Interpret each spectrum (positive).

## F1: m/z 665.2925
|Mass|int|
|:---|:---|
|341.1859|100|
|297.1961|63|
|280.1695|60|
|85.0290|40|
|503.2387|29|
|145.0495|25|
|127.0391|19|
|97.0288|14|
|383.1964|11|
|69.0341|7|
Ranked ion formulas (unconfirmed): C32H45N2O13+ 0.10. Mass differences fit C6H10O5 to 503.2387, C12H20O10 to 341.1859. Small ions: 127.0391 C6H7O3+, 97.0288 C5H5O2+, 85.0290 C4H5O2+, 69.0341 C4H5O+. RT = 4.5 min

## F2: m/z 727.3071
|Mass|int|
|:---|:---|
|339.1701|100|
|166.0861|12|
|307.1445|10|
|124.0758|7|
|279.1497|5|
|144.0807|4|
Ranked ion formulas (unconfirmed): C37H47N2O13+ 0.10. Small ions: 124.0758 C7H10NO+. RT = 4.3 min

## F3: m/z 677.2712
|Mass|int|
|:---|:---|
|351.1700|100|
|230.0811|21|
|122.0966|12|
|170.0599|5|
Ranked ion formulas (unconfirmed): C36H41N2O11+ 0.10. Small ions: 122.0966 C8H12N+. RT = 4.6 min

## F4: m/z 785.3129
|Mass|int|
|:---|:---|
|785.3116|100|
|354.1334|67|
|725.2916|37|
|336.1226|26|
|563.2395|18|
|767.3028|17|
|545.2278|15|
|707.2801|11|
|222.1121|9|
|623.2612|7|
Mass differences fit H2O to 767.3028, C2H4O2 to 725.2916, C6H10O5 to 623.2612. RT = 4.7 min

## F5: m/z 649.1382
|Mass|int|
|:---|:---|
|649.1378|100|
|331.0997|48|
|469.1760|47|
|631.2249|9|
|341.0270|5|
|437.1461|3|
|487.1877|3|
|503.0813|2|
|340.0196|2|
Ion formula probably C27H30NaO17+. A better scan would help confirm this. RT = 4.1 min

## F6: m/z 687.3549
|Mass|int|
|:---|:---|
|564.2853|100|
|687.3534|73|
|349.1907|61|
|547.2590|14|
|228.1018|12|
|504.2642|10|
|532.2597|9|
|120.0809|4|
Tentatively CCC12CC(C(=O)OC)=C3Nc4ccccc4C34CCN(C(c3ccc5c(c3)C36CCN7CC=CC8(CCC3(N5)C(C(=O)OC)C8)C76)C3OC31)C42 or a related isomer (C42H46N4O5, [M+H]+). RT = 5.0 min.
Peaks:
m/z 120.0809 C8H10N+
m/z 228.1018 C14H14NO2+
m/z 349.1907 C22H25N2O2+
m/z 504.2642 C33H34N3O2+
m/z 532.2597 C34H34N3O3+
m/z 547.2590 C35H35N2O4+
m/z 564.2853 C35H38N3O4+
m/z 687.3534 precursor

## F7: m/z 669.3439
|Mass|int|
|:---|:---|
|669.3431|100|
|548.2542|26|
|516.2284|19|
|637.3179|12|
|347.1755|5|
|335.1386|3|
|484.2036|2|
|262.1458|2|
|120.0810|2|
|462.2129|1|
Ion C42H45N4O4+, likely [M+H]+ of C42H44N4O4; structure open. RT = 4.9 min.
Peaks:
m/z 120.0810 C8H10N+
m/z 335.1386 C20H19N2O3+
m/z 347.1755 C22H23N2O2+
m/z 484.2036 C32H26N3O2+
m/z 516.2284 C33H30N3O3+
m/z 548.2542 C34H34N3O4+
m/z 637.3179 C41H41N4O3+
m/z 669.3431 precursor
Structure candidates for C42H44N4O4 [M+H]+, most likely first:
16% CCC12C=CCN3CCC4(C(=C(C(=O)OC)C1)Nc1ccc(C5CC67c8ccccc8NC68C=CC6(C=CCN5C67)CC8C(=O)OC)cc14)C32 (in silico)
84% something else

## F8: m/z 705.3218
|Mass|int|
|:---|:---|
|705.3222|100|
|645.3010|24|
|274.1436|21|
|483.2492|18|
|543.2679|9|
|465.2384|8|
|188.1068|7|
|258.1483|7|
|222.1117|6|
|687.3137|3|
Ranked ion formulas (unconfirmed): C35H49N2O13+ 0.22. Mass differences fit H2O to 687.3137, C2H4O2 to 645.3010, C6H10O5 to 543.2679. RT = 4.3 min

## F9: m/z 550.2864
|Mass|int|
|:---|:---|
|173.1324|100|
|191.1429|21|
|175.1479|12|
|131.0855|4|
Ion C25H44NO12+, likely [M+NH4]+ of C25H40O12; structure open. RT = 3.8 min.
Peaks:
m/z 173.1324 C13H17+
m/z 175.1479 C13H19+
m/z 191.1429 C13H19O+

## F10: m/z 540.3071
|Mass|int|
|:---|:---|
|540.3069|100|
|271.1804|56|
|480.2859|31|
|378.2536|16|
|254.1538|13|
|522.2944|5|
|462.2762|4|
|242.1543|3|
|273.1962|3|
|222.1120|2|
Ion C30H42N3O6+, likely [M+H]+ of C30H41N3O6; structure open. RT = 4.2 min.
Peaks:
m/z 242.1543 C16H20NO+
m/z 254.1538 C17H20NO+
m/z 271.1804 C17H23N2O+
m/z 273.1962 C17H25N2O+
m/z 378.2536 C24H32N3O+
m/z 462.2762 C28H36N3O3+
m/z 480.2859 C28H38N3O4+
m/z 522.2944 C30H40N3O5+
m/z 540.3069 precursor

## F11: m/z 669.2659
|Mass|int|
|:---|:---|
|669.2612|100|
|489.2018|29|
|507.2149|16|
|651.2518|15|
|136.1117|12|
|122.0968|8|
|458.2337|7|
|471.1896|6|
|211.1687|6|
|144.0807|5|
Ranked ion formulas (unconfirmed): C38H41N2O7S+ 0.08. Mass differences fit C6H10O5 to 507.2149, C6H12O6 to 489.2018. Small ions: 144.0807 C10H10N+, 136.1117 C9H14N+, 122.0968 C8H12N+. RT = 4.4 min

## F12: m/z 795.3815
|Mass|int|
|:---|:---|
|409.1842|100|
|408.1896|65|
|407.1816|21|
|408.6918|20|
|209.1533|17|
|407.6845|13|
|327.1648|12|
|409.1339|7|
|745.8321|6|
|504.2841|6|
Ion formula probably C38H60NaO16+. A better scan would help confirm this. RT = 4.0 min.
Peaks:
m/z 209.1533 C13H21O2+
m/z 327.1648 C13H27O9+

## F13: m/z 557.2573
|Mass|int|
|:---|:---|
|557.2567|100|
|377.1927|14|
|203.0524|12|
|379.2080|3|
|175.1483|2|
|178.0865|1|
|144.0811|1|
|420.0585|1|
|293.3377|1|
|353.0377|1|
Tentatively CC1=C(C=CC(C)OC2OC(CO)C(O)C(O)C2O)C(C)(C)CC(OC2OC(CO)C(O)C(O)C2O)C1 or a related isomer (C25H42O12, [M+Na]+). Class: Prenol lipids. RT = 3.9 min.
Peaks:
m/z 175.1483 C13H19+
m/z 203.0524 C6H12NaO6+
m/z 377.1927 C19H30NaO6+
m/z 379.2080 C19H32NaO6+
m/z 557.2567 precursor
Structure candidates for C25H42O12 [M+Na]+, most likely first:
60% CC1=C(C=CC(C)OC2OC(CO)C(O)C(O)C2O)C(C)(C)CC(OC2OC(CO)C(O)C(O)C2O)C1
40% something else

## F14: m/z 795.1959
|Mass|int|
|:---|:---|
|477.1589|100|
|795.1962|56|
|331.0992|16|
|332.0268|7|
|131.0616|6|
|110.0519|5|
Tentatively Myricetin 3-(2G-rhamnosylrutinoside), CC1OC(OCC2OC(Oc3c(-c4cc(O)c(O)c(O)c4)oc4cc(O)cc(O)c4c3=O)C(OC3OC(C)C(O)C(O)C3O)C(O)C2O)C(O)C(O)C1O or a related isomer (C33H40O21, [M+Na]+). Class: Flavonoids. RT = 3.8 min.
Peaks:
m/z 331.0992 C12H20NaO9+
m/z 795.1962 precursor
Structure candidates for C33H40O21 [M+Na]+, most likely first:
37% Myricetin 3-(2G-rhamnosylrutinoside), CC1OC(OCC2OC(Oc3c(-c4cc(O)c(O)c(O)c4)oc4cc(O)cc(O)c4c3=O)C(OC3OC(C)C(O)C(O)C3O)C(O)C2O)C(O)C(O)C1O
5% CC1OC(OC2C(Oc3c(-c4ccc(O)c(O)c4)oc4cc(OC5OC(CO)C(O)C(O)C5O)cc(O)c4c3=O)OC(CO)C(O)C2O)C(O)C(O)C1O
58% something else

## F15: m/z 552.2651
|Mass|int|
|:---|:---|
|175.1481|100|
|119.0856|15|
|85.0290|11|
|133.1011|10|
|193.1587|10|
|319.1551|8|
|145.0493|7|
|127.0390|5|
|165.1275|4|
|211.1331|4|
Ion C24H42NO13+, likely [M+NH4]+ of C24H38O13; structure open. RT = 4.2 min.
Peaks:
m/z 85.0290 C4H5O2+
m/z 119.0856 C9H11+
m/z 127.0390 C6H7O3+
m/z 133.1011 C10H13+
m/z 145.0493 C6H9O4+
m/z 165.1275 C11H17O+
m/z 175.1481 C13H19+
m/z 193.1587 C13H21O+
m/z 211.1331 C12H19O3+

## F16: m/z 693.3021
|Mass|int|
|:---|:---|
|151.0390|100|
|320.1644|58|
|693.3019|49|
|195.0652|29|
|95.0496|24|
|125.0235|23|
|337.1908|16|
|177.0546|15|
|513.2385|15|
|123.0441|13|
Ranked ion formulas (unconfirmed): C37H45N2O11+ 0.27. Mass differences fit C6H12O6 to 513.2385. Small ions: 125.0235 C6H5O3+, 123.0441 C7H7O2+, 95.0496 C6H7O+. RT = 4.6 min

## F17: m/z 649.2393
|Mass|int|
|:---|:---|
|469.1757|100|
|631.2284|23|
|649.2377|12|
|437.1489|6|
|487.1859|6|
Ranked ion formulas (unconfirmed): C34H37N2O11+ 0.40. Mass differences fit H2O to 631.2284, C6H12O6 to 469.1757. RT = 4.2 min

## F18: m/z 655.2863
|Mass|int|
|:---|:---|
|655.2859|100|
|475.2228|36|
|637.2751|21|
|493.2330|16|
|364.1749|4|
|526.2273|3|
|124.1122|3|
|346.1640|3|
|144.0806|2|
Ranked ion formulas (unconfirmed): C34H43N2O11+ 0.39. Mass differences fit H2O to 637.2751, C6H10O5 to 493.2330, C6H12O6 to 475.2228. Small ions: 144.0806 C10H10N+, 124.1122 C8H14N+. RT = 4.3 min

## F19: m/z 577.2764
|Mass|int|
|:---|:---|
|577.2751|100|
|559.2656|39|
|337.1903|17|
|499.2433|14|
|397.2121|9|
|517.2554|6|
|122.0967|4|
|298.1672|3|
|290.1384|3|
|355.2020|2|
Ranked ion formulas (unconfirmed): C29H41N2O10+ 0.28. Mass differences fit H2O to 559.2656, C2H4O2 to 517.2554, C6H12O6 to 397.2121. Small ions: 122.0967 C8H12N+. RT = 4.0 min

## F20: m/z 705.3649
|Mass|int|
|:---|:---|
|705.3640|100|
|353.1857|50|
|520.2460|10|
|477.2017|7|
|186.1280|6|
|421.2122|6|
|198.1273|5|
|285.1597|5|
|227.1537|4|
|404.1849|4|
Ion formula probably C42H49N4O6+. RT = 4.7 min.
Peaks:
m/z 186.1280 C13H16N+
m/z 198.1273 C14H16N+
m/z 227.1537 C15H19N2+
m/z 285.1597 C17H21N2O2+
m/z 353.1857 C21H25N2O3+
m/z 404.1849 C25H26NO4+
m/z 421.2122 C25H29N2O4+
m/z 477.2017 C27H29N2O6+
m/z 705.3640 precursor

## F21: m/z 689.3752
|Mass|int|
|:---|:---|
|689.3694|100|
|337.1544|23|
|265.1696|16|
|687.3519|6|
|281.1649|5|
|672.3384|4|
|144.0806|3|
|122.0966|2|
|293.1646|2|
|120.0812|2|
Small ions: 144.0806 C10H10N+, 122.0966 C8H12N+, 120.0812 C8H10N+. RT = 4.7 min

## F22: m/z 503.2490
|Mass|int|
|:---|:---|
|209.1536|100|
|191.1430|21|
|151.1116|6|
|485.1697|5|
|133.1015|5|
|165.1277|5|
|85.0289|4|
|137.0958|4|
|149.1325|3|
Tentatively CC1=C(C=CC(C)OC2OC(COC3OCC(O)C(O)C3O)C(O)C(O)C2O)C(C)(C)CC(=O)C1 or a related isomer (C24H38O11, [M+H]+). Class: Fatty Acyls. RT = 4.5 min.
Peaks:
m/z 133.1015 C10H13+
m/z 151.1116 C10H15O+
m/z 165.1277 C11H17O+
m/z 191.1430 C13H19O+
m/z 209.1536 C13H21O2+
Structure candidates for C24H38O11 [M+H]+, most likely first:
25% CC1=C(C=CC(C)OC2OC(COC3OCC(O)C(O)C3O)C(O)C(O)C2O)C(C)(C)CC(=O)C1
7% CC1=CC(=O)CC(C)(C)C1C=CC(C)OC1OC(COC2OC(CO)C(O)C2O)C(O)C(O)C1O
5% CC1=C(C=CC(C)OC2OC(CO)C(O)C(O)C2OC2OCC(O)(CO)C2O)C(C)(C)CC(=O)C1
3% 3-Oxo-alpha-ionol 9-[apiosyl-(1->6)-glucoside], CC1=CC(=O)CC(C)(C)C1C=CC(C)OC1OC(COC2OCC(O)(CO)C2O)C(O)C(O)C1O
60% something else

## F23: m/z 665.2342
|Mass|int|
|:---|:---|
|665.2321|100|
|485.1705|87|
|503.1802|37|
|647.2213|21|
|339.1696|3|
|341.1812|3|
Ranked ion formulas (unconfirmed): C34H37N2O12+ 0.35. Mass differences fit C6H10O5 to 503.1802, C6H12O6 to 485.1705. RT = 3.9 min

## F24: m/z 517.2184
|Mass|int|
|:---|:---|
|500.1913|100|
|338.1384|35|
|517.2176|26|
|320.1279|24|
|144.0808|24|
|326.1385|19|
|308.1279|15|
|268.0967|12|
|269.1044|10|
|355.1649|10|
[M+H]+ of C26H32N2O9; probably Strictosidinic acid, C=CC1C(OC2OC(CO)C(O)C(O)C2O)OC=C(C(=O)O)C1CC1NCCc2c1[nH]c1ccccc21 or a near isomer. Class: Prenol lipids. RT = 4.3 min.
Peaks:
m/z 144.0808 C10H10N+
m/z 268.0967 C16H14NO3+
m/z 269.1044 C16H15NO3+•
m/z 308.1279 C19H18NO3+
m/z 320.1279 C20H18NO3+
m/z 326.1385 C19H20NO4+
m/z 338.1384 C20H20NO4+
m/z 355.1649 C20H23N2O4+
m/z 500.1913 C26H30NO9+
m/z 517.2176 precursor
Structure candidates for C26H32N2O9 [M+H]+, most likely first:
86% Strictosidinic acid, C=CC1C(OC2OC(CO)C(O)C(O)C2O)OC=C(C(=O)O)C1CC1NCCc2c1[nH]c1ccccc21
14% something else

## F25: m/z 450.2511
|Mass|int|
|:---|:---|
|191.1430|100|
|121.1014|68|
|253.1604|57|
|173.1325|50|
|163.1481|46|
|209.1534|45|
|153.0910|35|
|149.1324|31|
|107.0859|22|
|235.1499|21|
Small ions: 173.1325 C13H17+, 163.1481 C12H19+, 149.1324 C11H17+, 121.1014 C9H13+, 107.0859 C8H11+. RT = 3.8 min

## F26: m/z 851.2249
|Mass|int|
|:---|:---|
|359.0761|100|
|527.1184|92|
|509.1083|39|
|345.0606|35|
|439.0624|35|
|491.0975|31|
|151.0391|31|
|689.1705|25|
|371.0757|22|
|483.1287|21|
Tentatively CC(=O)OCC1=CC(O)C2C(C(=O)OC3C(OC4OC=C5C(=O)OC6C=C(COC(C)=O)C4C56)OC(CO)C(O)C3O)=COC(OC3OC(CO)C(O)C(O)C3O)C12 or a related isomer (C36H44O22, [M+Na]+). Class: Organooxygen compounds. A better scan would help confirm this. RT = 4.2 min.
Peaks:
m/z 151.0391 C8H7O3+
m/z 345.0606 C17H13O8+
m/z 359.0761 C18H15O8+
m/z 491.0975 C24H20NaO10+
m/z 689.1705 C30H34NaO17+
Structure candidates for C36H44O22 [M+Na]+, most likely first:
32% CC(=O)OCC1=CC(O)C2C(C(=O)OC3C(OC4OC=C5C(=O)OC6C=C(COC(C)=O)C4C56)OC(CO)C(O)C3O)=COC(OC3OC(CO)C(O)C(O)C3O)C12
16% CC(=O)OCC1=CC(O)C2C(C(=O)OCC3OC(OC4OC=C5C(=O)OC6C=C(COC(C)=O)C4C56)C(O)C(O)C3O)=COC(OC3OC(CO)C(O)C(O)C3O)C12
3% CC(=O)OCC1=CC(O)C2C(C(=O)OC3C(O)C(CO)OC(OC4OC=C5C(=O)OC6C=C(COC(C)=O)C4C56)C3O)=COC(OC3OC(CO)C(O)C(O)C3O)C12 (in silico)
49% something else

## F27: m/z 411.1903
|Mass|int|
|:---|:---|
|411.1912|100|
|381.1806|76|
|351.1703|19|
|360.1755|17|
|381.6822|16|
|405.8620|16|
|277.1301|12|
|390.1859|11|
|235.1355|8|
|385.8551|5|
Ion formula probably C23H27N2O5+. RT = 4.5 min.
Peaks:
m/z 235.1355 C17H17N+•
m/z 277.1301 C15H19NO4+•
m/z 351.1703 C21H23N2O3+
m/z 381.1806 C22H25N2O4+
m/z 411.1912 precursor

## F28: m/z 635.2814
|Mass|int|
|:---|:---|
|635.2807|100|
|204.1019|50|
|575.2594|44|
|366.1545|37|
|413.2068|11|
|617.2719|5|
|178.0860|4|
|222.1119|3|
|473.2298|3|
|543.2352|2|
Ranked ion formulas (unconfirmed): C31H43N2O12+ 0.31. Mass differences fit H2O to 617.2719, C2H4O2 to 575.2594. RT = 4.0 min

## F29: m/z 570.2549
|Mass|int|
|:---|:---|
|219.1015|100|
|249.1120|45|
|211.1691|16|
Tentatively 5'-Methoxyisolariciresinol 3alpha-O-beta-glucopyranoside, COc1cc2c(cc1O)C(c1cc(OC)c(O)c(OC)c1)C(COC1OC(CO)C(O)C(O)C1O)C(CO)C2 or a related isomer (C27H36O12, [M+NH4]+). Class: Lignan glycosides. RT = 4.3 min.
Peaks:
m/z 211.1691 C13H23O2+
m/z 219.1015 C13H15O3+
m/z 249.1120 C14H17O4+

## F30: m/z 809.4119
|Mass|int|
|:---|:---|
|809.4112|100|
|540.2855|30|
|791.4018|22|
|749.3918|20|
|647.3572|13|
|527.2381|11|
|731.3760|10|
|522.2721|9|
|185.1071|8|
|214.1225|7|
Ion C46H57N4O9+, likely [M+H]+ of C46H56N4O9; structure open. RT = 4.7 min.
Peaks:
m/z 185.1071 C12H13N2+
m/z 214.1225 C14H16NO+
m/z 522.2721 C27H40NO9+
m/z 527.2381 C28H35N2O8+
m/z 540.2855 C33H38N3O4+
m/z 731.3760 C41H53N3O9+•
m/z 749.3918 C44H53N4O7+
m/z 791.4018 C46H55N4O8+
m/z 809.4112 precursor
Structure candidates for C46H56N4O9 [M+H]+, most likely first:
11% CCC1(O)CN2CCc3c([nH]c4ccccc34)C1C(C=C(C(=O)OC)c1cc3c(cc1OC)N(C)C1C(O)(C(=O)OC)C(OC(C)=O)C4(CC)C=CCN5CCC31C54)C2
5% Leurosine, CCC12CN3CCc4c([nH]c5ccccc45)C(C(=O)OC)(c4cc5c(cc4OC)N(C)C4C(O)(C(=O)OC)C(OC(C)=O)C6(CC)C=CCN7CCC54C76)CC(C3)C1O2
4% CCC1(O)CN2CCC34C(=Nc5ccccc53)C(C(=O)OC)(c3cc5c(cc3OC)N(C)C3C(O)(C(=O)OC)C(OC(C)=O)C6(CC)C=CCN7CCC53C76)CC(C2)C14
80% something else

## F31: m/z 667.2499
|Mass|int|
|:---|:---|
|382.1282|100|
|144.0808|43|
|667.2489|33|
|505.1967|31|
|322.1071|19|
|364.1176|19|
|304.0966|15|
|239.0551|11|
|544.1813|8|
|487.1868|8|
Ion formula probably C34H39N2O12+. RT = 4.7 min.
Peaks:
m/z 144.0808 C10H10N+
m/z 239.0551 C11H11O6+
m/z 304.0966 C19H14NO3+
m/z 322.1071 C19H16NO4+
m/z 364.1176 C21H18NO5+
m/z 382.1282 C21H20NO6+
m/z 487.1868 C28H27N2O6+
m/z 505.1967 C28H29N2O7+
m/z 544.1813 C27H30NO11+
m/z 667.2489 precursor

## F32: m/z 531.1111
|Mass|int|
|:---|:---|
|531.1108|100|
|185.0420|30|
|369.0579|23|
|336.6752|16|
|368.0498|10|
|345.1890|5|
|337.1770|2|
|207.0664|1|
[M+Na]+ of C23H24O13; probably Syringetin-3-O-glucoside, COc1cc(-c2oc3cc(O)cc(O)c3c(=O)c2OC2OC(CO)C(O)C(O)C2O)cc(OC)c1O or a near isomer. Class: Flavonoids. RT = 4.8 min.
Peaks:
m/z 185.0420 C6H10NaO5+
m/z 368.0498 C17H13NaO8+•
m/z 369.0579 C17H14NaO8+
m/z 531.1108 precursor
Structure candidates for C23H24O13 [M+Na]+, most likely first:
7% Syringetin-3-O-glucoside, COc1cc(-c2oc3cc(O)cc(O)c3c(=O)c2OC2OC(CO)C(O)C(O)C2O)cc(OC)c1O
4% eupatolitin 3-glucoside, COc1cc2oc(-c3ccc(O)c(O)c3)c(OC3OC(CO)C(O)C(O)C3O)c(=O)c2c(O)c1OC
89% something else

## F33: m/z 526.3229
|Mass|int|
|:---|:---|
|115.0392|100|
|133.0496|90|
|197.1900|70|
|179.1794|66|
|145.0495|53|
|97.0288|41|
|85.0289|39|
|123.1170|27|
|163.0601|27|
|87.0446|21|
Tentatively CC(O)CCC1C(C)CC(OC2OC(COC3OCC(O)(CO)C3O)C(O)C(O)C2O)CC1(C)C or a related isomer (C24H44O11, [M+NH4]+). RT = 4.5 min.
Peaks:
m/z 85.0289 C4H5O2+
m/z 87.0446 C4H7O2+
m/z 97.0288 C5H5O2+
m/z 115.0392 C5H7O3+
m/z 123.1170 C9H15+
m/z 133.0496 C5H9O4+
m/z 145.0495 C6H9O4+
m/z 163.0601 C6H11O5+
m/z 179.1794 C13H23+
m/z 197.1900 C13H25O+

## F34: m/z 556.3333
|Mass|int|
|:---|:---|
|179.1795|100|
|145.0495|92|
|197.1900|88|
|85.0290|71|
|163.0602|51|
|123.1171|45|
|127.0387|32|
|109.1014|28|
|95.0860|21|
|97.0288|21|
Tentatively CC(CCC1C(C)CC(OC2OC(CO)C(O)C(O)C2O)CC1(C)C)OC1OC(CO)C(O)C(O)C1O or a related isomer (C25H46O12, [M+NH4]+). RT = 4.0 min.
Peaks:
m/z 85.0290 C4H5O2+
m/z 95.0860 C7H11+
m/z 97.0288 C5H5O2+
m/z 109.1014 C8H13+
m/z 123.1171 C9H15+
m/z 127.0387 C6H7O3+
m/z 145.0495 C6H9O4+
m/z 163.0602 C6H11O5+
m/z 179.1795 C13H23+
m/z 197.1900 C13H25O+

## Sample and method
Organism: Catharanthus
Acquired on: Orbitrap Fusion
This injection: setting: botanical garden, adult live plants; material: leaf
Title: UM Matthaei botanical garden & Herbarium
Tags: Plant peptides
Repository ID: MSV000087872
